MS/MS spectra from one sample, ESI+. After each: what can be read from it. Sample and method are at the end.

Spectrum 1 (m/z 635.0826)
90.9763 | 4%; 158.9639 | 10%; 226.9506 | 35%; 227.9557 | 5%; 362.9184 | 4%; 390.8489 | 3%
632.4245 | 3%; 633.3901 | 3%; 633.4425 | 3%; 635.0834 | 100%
Reads as inorganic or metal-containing ion. (p = 0.80). RT = 557 s

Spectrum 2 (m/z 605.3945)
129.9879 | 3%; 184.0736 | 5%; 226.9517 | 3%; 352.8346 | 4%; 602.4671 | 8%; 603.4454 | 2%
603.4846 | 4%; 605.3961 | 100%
Ion formula probably C30H58N2O8P+. A better scan would help confirm this. RT = 561 s

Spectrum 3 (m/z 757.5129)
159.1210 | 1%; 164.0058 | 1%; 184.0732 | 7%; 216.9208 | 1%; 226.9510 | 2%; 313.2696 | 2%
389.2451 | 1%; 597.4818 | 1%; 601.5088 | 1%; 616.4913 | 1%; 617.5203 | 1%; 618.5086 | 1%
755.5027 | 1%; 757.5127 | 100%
Ion formula probably C40H74N2O9P+. (p = 0.74). RT = 563 s.
Assigned peaks: 184.0732 C9H12O4+•; 616.4913 C38H67NO3P+ (loss of C2H7NO6); 757.5127 C40H74N2O9P+ (precursor)

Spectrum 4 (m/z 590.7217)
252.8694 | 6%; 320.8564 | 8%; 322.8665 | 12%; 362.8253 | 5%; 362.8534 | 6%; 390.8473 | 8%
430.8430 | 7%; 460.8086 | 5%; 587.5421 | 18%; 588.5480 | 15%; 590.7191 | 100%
Reads as inorganic or metal-containing ion. (p = 0.65). RT = 567 s

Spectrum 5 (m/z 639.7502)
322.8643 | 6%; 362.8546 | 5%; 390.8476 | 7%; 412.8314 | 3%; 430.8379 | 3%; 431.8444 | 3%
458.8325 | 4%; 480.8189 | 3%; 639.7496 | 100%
Reads as inorganic or metal-containing ion. (p = 0.80). RT = 571 s

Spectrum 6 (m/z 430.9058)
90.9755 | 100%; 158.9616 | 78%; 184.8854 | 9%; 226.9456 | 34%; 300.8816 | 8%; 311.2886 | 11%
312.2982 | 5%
Reads as inorganic or metal-containing ion. (p = 0.80). RT = 580 s

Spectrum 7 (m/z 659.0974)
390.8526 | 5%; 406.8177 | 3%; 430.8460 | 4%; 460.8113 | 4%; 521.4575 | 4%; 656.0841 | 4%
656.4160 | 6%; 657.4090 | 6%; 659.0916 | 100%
Reads as inorganic or metal-containing ion. A better scan would help confirm this. (p = 0.70). RT = 581 s

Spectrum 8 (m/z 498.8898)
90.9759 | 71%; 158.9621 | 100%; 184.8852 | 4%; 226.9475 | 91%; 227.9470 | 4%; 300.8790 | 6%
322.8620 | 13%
Reads as inorganic or metal-containing ion. (p = 0.80). RT = 590 s

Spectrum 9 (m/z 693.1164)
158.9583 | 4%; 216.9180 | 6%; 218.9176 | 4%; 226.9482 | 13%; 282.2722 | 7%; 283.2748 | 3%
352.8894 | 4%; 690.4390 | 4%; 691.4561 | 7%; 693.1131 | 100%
Reads as inorganic or metal-containing ion. A better scan would help confirm this. (p = 0.76). RT = 591 s

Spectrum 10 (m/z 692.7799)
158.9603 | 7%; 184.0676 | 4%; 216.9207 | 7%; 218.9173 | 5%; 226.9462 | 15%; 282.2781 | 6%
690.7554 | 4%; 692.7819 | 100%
Reads as inorganic or metal-containing ion. (p = 0.80). RT = 592 s

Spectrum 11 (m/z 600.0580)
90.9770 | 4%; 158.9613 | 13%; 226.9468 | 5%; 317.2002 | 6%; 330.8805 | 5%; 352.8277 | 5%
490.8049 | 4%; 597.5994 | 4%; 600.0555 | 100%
Reads as inorganic or metal-containing ion. (p = 0.65). RT = 594 s

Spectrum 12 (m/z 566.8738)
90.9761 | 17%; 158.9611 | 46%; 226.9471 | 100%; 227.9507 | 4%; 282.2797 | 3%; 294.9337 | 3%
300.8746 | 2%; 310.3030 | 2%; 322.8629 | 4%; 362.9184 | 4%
Reads as inorganic or metal-containing ion. (p = 0.80). RT = 600 s

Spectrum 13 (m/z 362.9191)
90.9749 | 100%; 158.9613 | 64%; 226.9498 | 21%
Reads as inorganic or metal-containing ion. (p = 0.80). RT = 602 s

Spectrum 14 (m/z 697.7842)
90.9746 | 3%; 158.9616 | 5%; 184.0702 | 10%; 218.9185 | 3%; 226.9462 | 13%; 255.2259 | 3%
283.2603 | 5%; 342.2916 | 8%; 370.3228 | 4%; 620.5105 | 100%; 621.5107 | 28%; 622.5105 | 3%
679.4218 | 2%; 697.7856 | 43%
Reads as inorganic or metal-containing ion. (p = 0.80). RT = 606 s

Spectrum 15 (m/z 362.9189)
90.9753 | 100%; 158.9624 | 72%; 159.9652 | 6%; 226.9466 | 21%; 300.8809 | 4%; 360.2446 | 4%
Reads as inorganic or metal-containing ion. (p = 0.80). RT = 607 s

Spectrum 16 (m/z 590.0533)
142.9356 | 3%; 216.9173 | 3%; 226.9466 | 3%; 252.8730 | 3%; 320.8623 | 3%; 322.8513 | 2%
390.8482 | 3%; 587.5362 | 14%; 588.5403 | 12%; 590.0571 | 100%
Reads as inorganic or metal-containing ion. (p = 0.80). RT = 613 s

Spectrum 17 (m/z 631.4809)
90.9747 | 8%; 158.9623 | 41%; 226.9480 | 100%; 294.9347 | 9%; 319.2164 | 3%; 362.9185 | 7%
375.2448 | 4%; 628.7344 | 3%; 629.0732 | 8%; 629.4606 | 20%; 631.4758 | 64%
Ion formula probably C37H66NaO6+. The selected precursor is its M+2 isotope peak. RT = 615 s

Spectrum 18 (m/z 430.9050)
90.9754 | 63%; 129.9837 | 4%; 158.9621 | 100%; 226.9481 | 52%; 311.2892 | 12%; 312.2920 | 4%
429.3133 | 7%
Reads as inorganic or metal-containing ion. (p = 0.80). RT = 617 s

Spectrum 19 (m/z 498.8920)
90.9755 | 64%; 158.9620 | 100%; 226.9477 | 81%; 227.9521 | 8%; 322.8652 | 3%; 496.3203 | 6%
Reads as inorganic or metal-containing ion. (p = 0.80). RT = 623 s

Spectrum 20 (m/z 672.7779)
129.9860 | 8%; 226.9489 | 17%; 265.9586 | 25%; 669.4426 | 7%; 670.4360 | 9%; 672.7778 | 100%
Reads as inorganic or metal-containing ion. (p = 0.80). RT = 628 s

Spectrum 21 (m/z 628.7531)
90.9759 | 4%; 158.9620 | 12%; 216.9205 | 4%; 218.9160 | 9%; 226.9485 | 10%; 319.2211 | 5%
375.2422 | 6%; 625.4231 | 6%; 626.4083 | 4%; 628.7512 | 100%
Reads as inorganic or metal-containing ion. (p = 0.80). RT = 638 s

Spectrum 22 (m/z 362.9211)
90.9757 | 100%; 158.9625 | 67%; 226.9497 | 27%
Reads as inorganic or metal-containing ion. (p = 0.80). RT = 639 s

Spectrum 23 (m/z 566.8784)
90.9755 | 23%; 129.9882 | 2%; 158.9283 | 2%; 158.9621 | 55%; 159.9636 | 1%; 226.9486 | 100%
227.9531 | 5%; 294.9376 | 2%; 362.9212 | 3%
Reads as inorganic or metal-containing ion. (p = 0.80). RT = 640 s

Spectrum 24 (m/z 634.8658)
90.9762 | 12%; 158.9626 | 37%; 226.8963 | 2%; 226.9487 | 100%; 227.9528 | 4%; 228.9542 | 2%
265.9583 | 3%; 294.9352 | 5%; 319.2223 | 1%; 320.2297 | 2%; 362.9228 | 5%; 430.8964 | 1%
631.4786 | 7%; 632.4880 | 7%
Reads as inorganic or metal-containing ion. (p = 0.80). RT = 641 s

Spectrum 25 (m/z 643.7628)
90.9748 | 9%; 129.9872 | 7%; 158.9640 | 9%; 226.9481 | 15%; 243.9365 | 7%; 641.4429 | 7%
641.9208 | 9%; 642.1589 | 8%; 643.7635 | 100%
Reads as inorganic or metal-containing ion. (p = 0.65). RT = 642 s

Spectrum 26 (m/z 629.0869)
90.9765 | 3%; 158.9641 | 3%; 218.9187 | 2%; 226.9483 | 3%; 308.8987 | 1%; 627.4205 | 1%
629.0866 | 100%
Reads as inorganic or metal-containing ion. (p = 0.80). RT = 644 s

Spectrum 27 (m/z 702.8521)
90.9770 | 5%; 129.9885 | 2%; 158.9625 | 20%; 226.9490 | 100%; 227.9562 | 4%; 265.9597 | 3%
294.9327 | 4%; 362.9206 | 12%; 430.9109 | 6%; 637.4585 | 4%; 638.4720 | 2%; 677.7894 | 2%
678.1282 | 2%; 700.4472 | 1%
Likely salt cluster ion: C7H14O21P2Na9+. (p = 0.82). RT = 646 s

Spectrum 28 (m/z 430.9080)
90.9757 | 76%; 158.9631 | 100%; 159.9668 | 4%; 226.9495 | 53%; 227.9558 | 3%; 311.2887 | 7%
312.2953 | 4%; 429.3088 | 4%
Reads as inorganic or metal-containing ion. (p = 0.80). RT = 648 s

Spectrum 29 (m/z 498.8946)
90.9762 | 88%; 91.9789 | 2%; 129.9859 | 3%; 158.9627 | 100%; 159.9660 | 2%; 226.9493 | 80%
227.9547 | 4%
Reads as inorganic or metal-containing ion. (p = 0.80). RT = 657 s

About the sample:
Sample origin: Mus musculus
Mass spectrometer: impact
Preparation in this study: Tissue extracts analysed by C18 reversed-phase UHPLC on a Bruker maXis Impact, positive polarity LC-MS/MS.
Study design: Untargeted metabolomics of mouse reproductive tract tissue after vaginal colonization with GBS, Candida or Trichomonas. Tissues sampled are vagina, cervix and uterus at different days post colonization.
Material: vagina
Treatment: Trichomonas colonization
Method: C18 RP-UHPLC positive maXis Impact
